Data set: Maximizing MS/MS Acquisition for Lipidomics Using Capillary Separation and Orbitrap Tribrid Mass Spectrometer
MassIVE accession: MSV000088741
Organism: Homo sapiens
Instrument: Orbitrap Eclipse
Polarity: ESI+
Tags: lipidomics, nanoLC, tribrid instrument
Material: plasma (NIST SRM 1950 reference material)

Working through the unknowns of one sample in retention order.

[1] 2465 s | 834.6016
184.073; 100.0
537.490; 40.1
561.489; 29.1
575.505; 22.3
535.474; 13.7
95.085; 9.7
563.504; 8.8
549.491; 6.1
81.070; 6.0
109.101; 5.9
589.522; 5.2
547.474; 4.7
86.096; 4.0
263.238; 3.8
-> Tentatively the lipid PC 40:6 (C48H84NO8P, [M+H]+). A better scan would help confirm this.
Annotated peaks: m/z 575.505 C40H65NO+• | m/z 561.489 C39H63NO+• | m/z 537.490 C37H63NO+• | m/z 535.474 C37H61NO+• | m/z 184.073 C5H15NO4P+ | m/z 109.101 C8H13+ | m/z 95.085 C7H11+ | m/z 86.096 C5H12N+ | m/z 81.070 C6H9+

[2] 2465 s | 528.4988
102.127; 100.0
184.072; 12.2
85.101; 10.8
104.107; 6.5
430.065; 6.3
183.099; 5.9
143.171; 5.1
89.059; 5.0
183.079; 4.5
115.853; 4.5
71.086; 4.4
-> Ion formula probably C32H66NO4+. The call may need more than this one scan.
Annotated peaks: m/z 85.101 C6H13+ | m/z 71.086 C5H11+

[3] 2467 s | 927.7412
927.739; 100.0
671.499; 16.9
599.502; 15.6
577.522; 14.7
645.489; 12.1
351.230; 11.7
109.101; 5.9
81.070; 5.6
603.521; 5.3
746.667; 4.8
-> Ion formula probably C59H100NaO6+.
Annotated peaks: m/z 927.739 C59H100NaO6+ precursor | m/z 671.499 C43H68NaO4+ | m/z 599.502 C39H67O4+ | m/z 109.101 C8H13+ | m/z 81.070 C6H9+

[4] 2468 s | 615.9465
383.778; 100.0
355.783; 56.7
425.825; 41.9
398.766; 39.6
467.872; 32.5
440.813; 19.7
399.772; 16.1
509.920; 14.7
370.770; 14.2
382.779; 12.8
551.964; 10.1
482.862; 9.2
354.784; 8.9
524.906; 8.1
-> Reads as inorganic or metal-containing ion.

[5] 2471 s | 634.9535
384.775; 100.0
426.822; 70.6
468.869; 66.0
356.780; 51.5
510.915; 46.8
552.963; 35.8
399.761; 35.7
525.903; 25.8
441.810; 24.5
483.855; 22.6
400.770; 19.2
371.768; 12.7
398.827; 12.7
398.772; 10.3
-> Reads as inorganic or metal-containing ion.

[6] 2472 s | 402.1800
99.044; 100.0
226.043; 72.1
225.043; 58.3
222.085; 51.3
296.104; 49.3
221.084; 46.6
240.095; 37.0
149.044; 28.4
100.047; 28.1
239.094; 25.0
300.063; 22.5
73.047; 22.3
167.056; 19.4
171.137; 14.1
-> Small ions: 171.137 C10H19O2+, 167.056 C6H7N4O2+, 99.044 C5H7O2+.

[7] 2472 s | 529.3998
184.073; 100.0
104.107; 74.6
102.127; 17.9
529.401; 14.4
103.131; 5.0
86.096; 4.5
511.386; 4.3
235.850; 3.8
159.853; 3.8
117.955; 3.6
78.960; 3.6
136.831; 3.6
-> Candidate ion formulas, none certain: C32H53N2O4+ (70% of fragment height). If C32H53N2O4+: main product ions: 511.386 C32H51N2O3+, 104.107 C5H14NO+, 102.127 C6H16N+, 86.096 C5H12N+.

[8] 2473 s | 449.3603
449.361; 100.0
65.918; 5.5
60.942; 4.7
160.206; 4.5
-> The ion is C26H50NaO4+. This ion alone may not settle the call.

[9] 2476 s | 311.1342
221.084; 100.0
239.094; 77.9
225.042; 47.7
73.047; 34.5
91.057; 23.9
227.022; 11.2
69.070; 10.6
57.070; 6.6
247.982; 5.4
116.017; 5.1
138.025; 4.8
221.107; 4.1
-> Reads as siloxane background ion.

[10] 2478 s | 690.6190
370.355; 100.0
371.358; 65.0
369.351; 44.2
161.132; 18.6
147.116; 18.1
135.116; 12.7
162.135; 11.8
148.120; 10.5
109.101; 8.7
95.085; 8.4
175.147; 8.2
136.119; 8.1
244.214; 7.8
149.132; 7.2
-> The ion is C47H80NO2+. Much of the strong signal is not assigned to this ion.

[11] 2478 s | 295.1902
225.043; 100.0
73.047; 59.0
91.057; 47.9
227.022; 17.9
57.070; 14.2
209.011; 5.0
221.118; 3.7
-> Reads as siloxane background ion.

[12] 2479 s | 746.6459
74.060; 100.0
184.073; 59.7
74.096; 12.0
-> Small ions: 74.096 C4H12N+, 74.060 C3H8NO+.

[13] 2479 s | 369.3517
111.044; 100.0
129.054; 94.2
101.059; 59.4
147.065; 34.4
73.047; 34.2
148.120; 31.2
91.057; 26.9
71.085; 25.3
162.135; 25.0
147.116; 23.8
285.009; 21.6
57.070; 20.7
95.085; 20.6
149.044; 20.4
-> Small ions: 149.044 C5H9O5+, 147.116 C11H15+, 147.065 C6H11O4+, 129.054 C6H9O3+, 111.044 C6H7O2+, 101.059 C5H9O2+, 95.085 C7H11+, 71.085 C5H11+, 57.070 C4H9+.

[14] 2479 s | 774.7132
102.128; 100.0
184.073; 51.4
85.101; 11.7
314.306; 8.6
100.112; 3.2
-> Small ions: 102.128 C6H16N+, 85.101 C6H13+.

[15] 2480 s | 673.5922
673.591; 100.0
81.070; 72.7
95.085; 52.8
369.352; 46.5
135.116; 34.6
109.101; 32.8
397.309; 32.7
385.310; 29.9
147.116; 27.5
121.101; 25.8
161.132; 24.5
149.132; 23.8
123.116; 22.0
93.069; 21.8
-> Likely the lipid CE 20:4 (C47H76O2, [M+H]+).
Annotated peaks: m/z 673.591 C47H77O2+ precursor | m/z 397.309 C27H41O2+ | m/z 385.310 C26H41O2+ | m/z 369.352 C27H45+ | m/z 161.132 C12H17+ | m/z 149.132 C11H17+ | m/z 147.116 C11H15+ | m/z 135.116 C10H15+ | m/z 123.116 C9H15+ | m/z 121.101 C9H13+ | m/z 109.101 C8H13+ | m/z 95.085 C7H11+ | m/z 93.069 C7H9+ | m/z 81.070 C6H9+

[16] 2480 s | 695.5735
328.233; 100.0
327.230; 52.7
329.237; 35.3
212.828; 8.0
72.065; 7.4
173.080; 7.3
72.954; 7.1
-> The ion is C47H76NaO2+. A better scan would help confirm this. Much of the strong signal is not assigned to this ion.

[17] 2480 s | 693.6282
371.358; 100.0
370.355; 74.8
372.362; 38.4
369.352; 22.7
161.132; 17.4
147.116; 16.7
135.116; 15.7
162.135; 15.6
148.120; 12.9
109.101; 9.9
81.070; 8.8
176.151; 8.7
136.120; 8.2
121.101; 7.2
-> Small ions: 161.132 C12H17+, 147.116 C11H15+, 135.116 C10H15+, 121.101 C9H13+, 109.101 C8H13+, 81.070 C6H9+.

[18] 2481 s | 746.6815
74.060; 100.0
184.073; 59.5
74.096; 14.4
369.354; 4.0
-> Small ions: 74.096 C4H12N+, 74.060 C3H8NO+.

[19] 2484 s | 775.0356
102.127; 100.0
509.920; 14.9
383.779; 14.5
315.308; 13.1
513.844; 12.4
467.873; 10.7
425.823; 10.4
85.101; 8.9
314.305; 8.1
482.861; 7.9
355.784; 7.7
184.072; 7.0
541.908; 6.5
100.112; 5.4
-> Small ions: 102.127 C6H16N+, 100.112 C6H14N+, 85.101 C6H13+.

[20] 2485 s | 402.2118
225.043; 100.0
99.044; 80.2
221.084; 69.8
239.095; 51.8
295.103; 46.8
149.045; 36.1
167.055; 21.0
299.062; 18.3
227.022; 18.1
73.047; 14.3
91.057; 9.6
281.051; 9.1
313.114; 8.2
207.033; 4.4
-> Reads as siloxane background ion.

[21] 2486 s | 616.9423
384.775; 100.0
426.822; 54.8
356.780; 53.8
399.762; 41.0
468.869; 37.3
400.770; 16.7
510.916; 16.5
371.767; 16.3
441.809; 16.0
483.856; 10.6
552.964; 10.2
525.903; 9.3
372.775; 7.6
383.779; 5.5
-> Reads as inorganic or metal-containing ion.

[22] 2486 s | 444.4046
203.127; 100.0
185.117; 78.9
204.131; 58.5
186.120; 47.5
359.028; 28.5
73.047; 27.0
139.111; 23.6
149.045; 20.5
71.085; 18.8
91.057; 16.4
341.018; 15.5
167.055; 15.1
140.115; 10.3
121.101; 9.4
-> Ion C26H54NO4+, likely [M+NH4]+ of C26H50O4; structure open. Much of the strong signal is not assigned to this ion.

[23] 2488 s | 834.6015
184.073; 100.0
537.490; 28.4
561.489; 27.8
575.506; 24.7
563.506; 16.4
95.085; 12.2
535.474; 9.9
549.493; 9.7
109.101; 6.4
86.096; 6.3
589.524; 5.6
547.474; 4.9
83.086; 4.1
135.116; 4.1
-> Tentatively the lipid PC 40:6 (C48H84NO8P, [M+H]+). A better scan would help confirm this.
Annotated peaks: m/z 575.506 C40H65NO+• | m/z 563.506 C39H65NO+• | m/z 561.489 C39H63NO+• | m/z 537.490 C37H63NO+• | m/z 184.073 C5H15NO4P+ | m/z 135.116 C10H15+ | m/z 109.101 C8H13+ | m/z 95.085 C7H11+ | m/z 86.096 C5H12N+ | m/z 83.086 C6H11+

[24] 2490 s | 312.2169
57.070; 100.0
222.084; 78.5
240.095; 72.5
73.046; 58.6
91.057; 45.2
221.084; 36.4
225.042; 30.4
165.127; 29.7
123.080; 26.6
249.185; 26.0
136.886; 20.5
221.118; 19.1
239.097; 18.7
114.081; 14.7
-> Ion C17H30NO4+, likely [M+NH4]+ of C17H26O4; structure open. Much of the strong signal is not assigned to this ion.

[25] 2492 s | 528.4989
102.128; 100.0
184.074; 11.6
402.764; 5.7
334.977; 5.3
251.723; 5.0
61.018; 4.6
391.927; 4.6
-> Ion formula probably C32H66NO4+.
Annotated peaks: m/z 102.128 C6H16N+

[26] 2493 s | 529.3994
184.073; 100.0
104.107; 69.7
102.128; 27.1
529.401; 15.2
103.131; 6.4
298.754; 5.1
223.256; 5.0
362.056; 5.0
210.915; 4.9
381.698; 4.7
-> Small ions: 104.107 C5H14NO+, 102.128 C6H16N+. Possible markers: 104.107 (choline). Candidate ion formulas, none certain: C32H53N2O4+ (63% of fragment height).

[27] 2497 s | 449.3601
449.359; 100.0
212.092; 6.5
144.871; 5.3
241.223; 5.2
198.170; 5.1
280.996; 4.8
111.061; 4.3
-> The ion is C26H50NaO4+. This ion alone may not settle the call.

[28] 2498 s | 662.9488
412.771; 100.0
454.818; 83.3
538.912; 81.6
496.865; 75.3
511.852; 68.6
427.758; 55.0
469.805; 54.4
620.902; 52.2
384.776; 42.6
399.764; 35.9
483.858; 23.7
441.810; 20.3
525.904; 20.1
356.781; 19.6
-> Reads as inorganic or metal-containing ion.

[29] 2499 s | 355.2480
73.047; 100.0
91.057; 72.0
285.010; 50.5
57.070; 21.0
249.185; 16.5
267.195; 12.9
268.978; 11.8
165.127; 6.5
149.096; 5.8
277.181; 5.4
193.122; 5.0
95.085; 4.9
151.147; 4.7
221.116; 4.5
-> Reads as siloxane background ion.
